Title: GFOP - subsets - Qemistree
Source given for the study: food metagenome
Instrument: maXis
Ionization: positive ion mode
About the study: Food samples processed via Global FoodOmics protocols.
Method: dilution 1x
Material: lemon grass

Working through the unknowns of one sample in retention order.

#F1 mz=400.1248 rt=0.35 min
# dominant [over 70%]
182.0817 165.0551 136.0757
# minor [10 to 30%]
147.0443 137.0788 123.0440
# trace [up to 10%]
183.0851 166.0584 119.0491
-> Ion C17H22NO10+, likely [M+H]+ of C17H21NO10; structure open. Estimated probability 0.80.
Annotated peaks: 119.0491 = C8H7O+ | 123.0440 = C7H7O2+ | 136.0757 = C8H10NO+ | 147.0443 = C9H7O2+ | 165.0551 = C9H9O3+ | 182.0817 = C9H12NO3+
Possible structures for C17H21NO10 [M+H]+ (probability): CC(=O)NC(Cc1ccc(OC2OC(C(=O)O)C(O)C(O)C2O)cc1)C(=O)O (in silico): 13% | none of these: 87%

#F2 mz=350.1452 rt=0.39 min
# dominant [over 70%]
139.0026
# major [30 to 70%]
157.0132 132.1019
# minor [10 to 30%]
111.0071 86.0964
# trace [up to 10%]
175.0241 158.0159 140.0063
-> Tentative composition C14H24NO9+. Estimated probability 0.74.
Annotated peaks: 86.0964 = C5H12N+ | 111.0071 = C5H3O3+ | 132.1019 = C6H14NO2+ | 157.0132 = C6H5O5+ | 175.0241 = C6H7O6+
Possible structures for C14H20O9 [M+NH4]+ (probability): CCCCOC(=O)C(O)(CC(=O)OC(C)=O)CC(=O)OC(C)=O: 12% | O=C(CC(O)(CC(=O)OCCC1CO1)C(=O)O)OCCC1CO1: 5% | none of these: 83%

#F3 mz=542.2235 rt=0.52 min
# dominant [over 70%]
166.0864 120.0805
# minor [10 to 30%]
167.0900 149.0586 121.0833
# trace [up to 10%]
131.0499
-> Tentative composition C25H36NO12+. Estimated probability 0.63.
Annotated peaks: 120.0805 = C8H10N+ | 131.0499 = C9H7O+ | 166.0864 = C9H12NO2+
